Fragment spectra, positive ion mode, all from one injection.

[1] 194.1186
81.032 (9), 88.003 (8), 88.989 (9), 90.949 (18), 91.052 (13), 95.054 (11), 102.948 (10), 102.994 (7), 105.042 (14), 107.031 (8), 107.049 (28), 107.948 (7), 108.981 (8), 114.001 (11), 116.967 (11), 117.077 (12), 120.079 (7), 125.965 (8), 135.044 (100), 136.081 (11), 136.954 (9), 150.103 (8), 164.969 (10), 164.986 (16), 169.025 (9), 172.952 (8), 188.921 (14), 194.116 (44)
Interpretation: Ion formula C11H16NO2+; adduct and structure open. Retention time: 136 s.

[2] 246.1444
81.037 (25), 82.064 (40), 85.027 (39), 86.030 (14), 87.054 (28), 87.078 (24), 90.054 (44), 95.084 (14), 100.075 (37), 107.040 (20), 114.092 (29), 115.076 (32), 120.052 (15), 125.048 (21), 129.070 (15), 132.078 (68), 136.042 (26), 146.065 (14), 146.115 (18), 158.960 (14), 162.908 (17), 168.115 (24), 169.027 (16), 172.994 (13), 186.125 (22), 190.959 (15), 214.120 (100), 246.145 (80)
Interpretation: Precursor loses CH4O to 214.120. Fragments with one fitting formula: 90.054 C3H8NO2+. Ranked ion formulas (unconfirmed): C10H20N3O4+ 0.20. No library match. Retention time: 137 s.

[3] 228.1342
79.055 (5, C6H7+), 80.049 (7, C5H6N+), 81.058 (7), 81.068 (6), 82.066 (15, C5H8N+), 84.085 (5), 90.948 (5), 97.081 (7), 97.971 (5), 105.069 (8, C8H9+), 109.077 (19, C6H9N2+), 114.087 (8), 116.073 (7), 119.056 (7), 122.083 (11, C4H12NO3+), 124.077 (6, C7H10NO+), 128.945 (6), 135.042 (7), 136.090 (8), 137.095 (10, C9H13O+), 142.085 (24), 150.103 (100, C8H12N3+), 151.109 (21), 152.117 (7, C8H14N3+), 155.064 (7), 180.102 (6), 196.108 (60, C9H14N3O2+), 198.085 (5)
Interpretation: Ion formula probably C10H18N3O3+. A better scan would help confirm this. Retention time: 138 s.

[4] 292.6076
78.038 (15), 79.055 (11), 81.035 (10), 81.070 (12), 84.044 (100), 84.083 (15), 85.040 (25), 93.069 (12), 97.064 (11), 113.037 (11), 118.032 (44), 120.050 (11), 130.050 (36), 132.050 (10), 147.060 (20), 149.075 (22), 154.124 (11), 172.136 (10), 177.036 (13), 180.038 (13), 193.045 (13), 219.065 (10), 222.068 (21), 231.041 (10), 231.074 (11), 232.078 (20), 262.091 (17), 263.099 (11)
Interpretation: Fragments with one fitting formula: 85.040 C3H5N2O+, 81.035 C5H5O+, 79.055 C6H7+. No confident formula. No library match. Retention time: 142 s.

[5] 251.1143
80.053 (4), 84.080 (11, C5H10N+), 85.032 (5), 92.054 (4), 94.041 (7), 95.051 (6, C6H7O+), 97.067 (4), 107.052 (6), 108.050 (5), 110.036 (13, C4H4N3O+), 116.060 (4), 119.911 (4), 120.082 (7, C8H10N+), 128.058 (4), 133.090 (5), 137.045 (100, C5H5N4O+), 138.051 (6), 145.061 (5, C5H9N2O3+), 146.064 (8), 150.102 (11, C8H12N3+), 155.056 (4, C5H7N4O2+), 160.079 (6), 176.085 (13), 187.109 (5), 190.090 (5), 208.105 (6), 230.138 (4), 251.113 (8, precursor)
Interpretation: Ion C11H15N4O3+, likely [M+H]+ of C11H14N4O3; structure open. Retention time: 143 s.
Structure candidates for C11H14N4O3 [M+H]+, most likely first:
14% Aristeromycin M, CC1CC(n2cnc3c(=O)[nH]cnc32)C(O)C1O
6% 9-[(2S,5S)-5-ethyl-4-hydroxyoxolan-2-yl]-1H-purin-6-one, CCC1OC(n2cnc3c(=O)[nH]cnc32)CC1O
6% CC1CC(n2cnc3c(=O)[nH]cnc32)OC1CO
74% none of these

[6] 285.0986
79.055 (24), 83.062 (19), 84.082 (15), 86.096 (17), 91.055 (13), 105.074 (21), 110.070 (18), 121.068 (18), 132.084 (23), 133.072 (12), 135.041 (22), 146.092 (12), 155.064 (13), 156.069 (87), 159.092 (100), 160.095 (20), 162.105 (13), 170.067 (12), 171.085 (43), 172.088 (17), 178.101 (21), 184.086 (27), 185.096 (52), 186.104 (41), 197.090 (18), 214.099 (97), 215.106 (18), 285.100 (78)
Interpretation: Fragments with one fitting formula: 91.055 C7H7+, 86.096 C5H12N+, 84.082 C5H10N+, 83.062 C4H7N2+, 79.055 C6H7+. No confident formula. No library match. Retention time: 143 s.

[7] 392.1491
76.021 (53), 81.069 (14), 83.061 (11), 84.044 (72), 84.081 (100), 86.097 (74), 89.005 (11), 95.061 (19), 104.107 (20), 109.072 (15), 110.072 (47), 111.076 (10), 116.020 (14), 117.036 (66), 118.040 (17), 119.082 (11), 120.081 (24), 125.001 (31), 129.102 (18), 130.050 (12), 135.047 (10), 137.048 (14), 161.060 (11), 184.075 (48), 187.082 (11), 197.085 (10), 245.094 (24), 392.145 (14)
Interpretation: Fragments with one fitting formula: 120.081 C8H10N+, 104.107 C5H14NO+, 95.061 C5H7N2+, 86.097 C5H12N+, 84.081 C5H10N+, 83.061 C4H7N2+. Ranked ion formulas (unconfirmed): C15H26N3O7S+ 0.11. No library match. Retention time: 143 s.

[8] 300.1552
79.055 (14, C6H7+), 80.049 (12, C5H6N+), 84.044 (18, C4H6NO+), 84.082 (17, C5H10N+), 91.056 (9, C7H7+), 94.065 (31, C6H8N+), 105.046 (10, C6H5N2+), 119.036 (9, C4H7O4+), 119.060 (17, C7H7N2+), 120.043 (9, C7H6NO+), 121.074 (12), 122.087 (11), 136.063 (91), 136.095 (11, C5H14NO3+), 137.067 (10), 147.081 (9, C10H11O+), 148.085 (10), 149.094 (12), 150.099 (16), 162.104 (100, C9H12N3+), 186.102 (10, C11H12N3+), 190.098 (21, C10H12N3O+), 208.107 (38, C10H14N3O2+), 222.125 (29, C11H16N3O2+), 236.100 (17), 268.129 (62, C12H18N3O4+), 269.136 (11), 283.179 (12)
Interpretation: Ion formula probably C13H22N3O5+. The call may need more than this one scan. Retention time: 145 s.

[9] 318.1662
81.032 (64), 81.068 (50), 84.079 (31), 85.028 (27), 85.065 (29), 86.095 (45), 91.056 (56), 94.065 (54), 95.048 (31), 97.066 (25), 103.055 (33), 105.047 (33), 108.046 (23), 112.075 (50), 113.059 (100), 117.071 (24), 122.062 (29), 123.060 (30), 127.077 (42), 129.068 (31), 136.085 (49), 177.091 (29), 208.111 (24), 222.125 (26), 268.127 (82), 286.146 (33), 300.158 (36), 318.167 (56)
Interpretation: Precursor loses H2O to 300.158. Ranked ion formulas (unconfirmed): C13H24N3O6+ 0.58. If right, neutral C13H23N3O6, [M+H]+. Assuming C13H24N3O6+: assigned ions: 300.158 C13H22N3O5+, 268.127 C12H18N3O4+, 222.125 C11H16N3O2+, 177.091 C11H13O2+, 136.085 C7H10N3+, 127.077 C7H11O2+, 122.062 C7H8NO+, 117.071 C9H9+, 113.059 C6H9O2+, 112.075 C6H10NO+, 108.046 C6H6NO+, 103.055 C8H7+, 97.066 C6H9O+, 94.065 C6H8N+, 91.056 C7H7+, 86.095 C5H12N+, 85.065 C5H9O+, 85.028 C4H5O2+, 84.079 C5H10N+, 81.068 C6H9+. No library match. Retention time: 145 s.

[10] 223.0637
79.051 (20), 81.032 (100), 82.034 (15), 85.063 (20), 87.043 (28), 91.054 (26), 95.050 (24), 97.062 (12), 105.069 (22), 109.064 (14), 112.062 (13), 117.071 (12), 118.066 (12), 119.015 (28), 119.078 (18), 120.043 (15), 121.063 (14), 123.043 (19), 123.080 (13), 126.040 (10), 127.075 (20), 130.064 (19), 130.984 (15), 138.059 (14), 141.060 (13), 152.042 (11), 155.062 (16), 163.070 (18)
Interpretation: Fragments with one fitting formula: 117.071 C9H9+, 95.050 C6H7O+, 87.043 C4H7O2+. No confident formula. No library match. Retention time: 145 s.

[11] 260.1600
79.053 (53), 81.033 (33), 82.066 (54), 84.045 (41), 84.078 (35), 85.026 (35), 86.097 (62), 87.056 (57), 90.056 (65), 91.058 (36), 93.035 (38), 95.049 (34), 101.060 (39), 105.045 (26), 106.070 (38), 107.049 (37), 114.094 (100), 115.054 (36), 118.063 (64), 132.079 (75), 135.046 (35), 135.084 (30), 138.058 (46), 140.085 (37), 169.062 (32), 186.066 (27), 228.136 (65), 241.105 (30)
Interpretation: Fragments with one fitting formula: 90.056 C3H8NO2+, 87.056 C3H7N2O+, 86.097 C5H12N+, 84.045 C4H6NO+, 82.066 C5H8N+. No confident formula. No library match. Retention time: 146 s.

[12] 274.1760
79.053 (7, C6H7+), 81.035 (6), 81.068 (6), 84.044 (5, C4H6NO+), 85.027 (14), 86.007 (9), 86.061 (14, C4H8NO+), 87.056 (26, C3H7N2O+), 90.055 (100, C3H8NO2+), 92.064 (8), 93.070 (6, C7H9+), 99.047 (7), 99.069 (7), 100.077 (6, C5H10NO+), 105.070 (9, C8H9+), 114.129 (7, C7H16N+), 117.070 (5, C9H9+), 121.066 (8, C8H9O+), 132.078 (79, C4H10N3O2+), 133.076 (11, C8H9N2+), 142.123 (17, C8H16NO+), 149.061 (7, C9H9O2+), 155.046 (5), 181.086 (5, C10H13O3+), 212.130 (6, C11H18NO3+), 242.158 (8), 256.169 (11), 274.176 (61, precursor)
Interpretation: Ion formula probably C12H24N3O4+. Likely class: Carboxylic acids and derivatives. A better scan would help confirm this. Retention time: 147 s.

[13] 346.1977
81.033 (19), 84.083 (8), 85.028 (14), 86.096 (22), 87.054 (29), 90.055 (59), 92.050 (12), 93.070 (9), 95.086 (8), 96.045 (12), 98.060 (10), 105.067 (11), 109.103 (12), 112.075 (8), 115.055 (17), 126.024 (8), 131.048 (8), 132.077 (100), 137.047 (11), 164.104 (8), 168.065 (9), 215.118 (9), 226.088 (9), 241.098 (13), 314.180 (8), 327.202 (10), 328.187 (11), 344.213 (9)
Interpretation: Precursor loses H2O to 328.187. Fragments with one fitting formula: 109.103 C8H13+, 95.086 C7H11+, 93.070 C7H9+, 92.050 C6H6N+, 90.055 C3H8NO2+, 86.096 C5H12N+. Ranked ion formulas (unconfirmed): C15H28N3O6+ 0.40. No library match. Retention time: 147 s.

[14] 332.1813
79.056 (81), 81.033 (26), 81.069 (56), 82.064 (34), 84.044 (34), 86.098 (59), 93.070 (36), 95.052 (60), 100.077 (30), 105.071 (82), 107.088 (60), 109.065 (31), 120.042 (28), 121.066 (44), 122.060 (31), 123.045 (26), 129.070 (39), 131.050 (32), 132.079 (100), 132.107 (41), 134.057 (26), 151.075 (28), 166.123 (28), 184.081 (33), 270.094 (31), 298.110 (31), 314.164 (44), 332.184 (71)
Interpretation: Fragments with one fitting formula: 105.071 C8H9+, 100.077 C5H10NO+, 86.098 C5H12N+, 79.056 C6H7+. No confident formula. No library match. Retention time: 147 s.

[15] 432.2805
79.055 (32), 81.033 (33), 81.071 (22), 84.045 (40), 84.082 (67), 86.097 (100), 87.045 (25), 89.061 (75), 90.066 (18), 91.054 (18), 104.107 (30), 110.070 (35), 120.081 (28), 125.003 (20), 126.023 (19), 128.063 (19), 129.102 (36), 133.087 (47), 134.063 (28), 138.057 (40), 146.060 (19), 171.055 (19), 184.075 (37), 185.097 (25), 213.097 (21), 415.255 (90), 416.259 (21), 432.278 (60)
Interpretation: Precursor loses NH3 to 415.255. Fragments with one fitting formula: 120.081 C8H10N+, 104.107 C5H14NO+, 89.061 C4H9O2+, 87.045 C4H7O2+, 86.097 C5H12N+, 84.082 C5H10N+, 84.045 C4H6NO+, 81.071 C6H9+, 79.055 C6H7+. No confident formula. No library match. Retention time: 148 s.

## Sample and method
Species: Mus musculus
Mass spectrometer: maXis
Health: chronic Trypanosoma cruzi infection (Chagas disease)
Material: heart tissue
Title: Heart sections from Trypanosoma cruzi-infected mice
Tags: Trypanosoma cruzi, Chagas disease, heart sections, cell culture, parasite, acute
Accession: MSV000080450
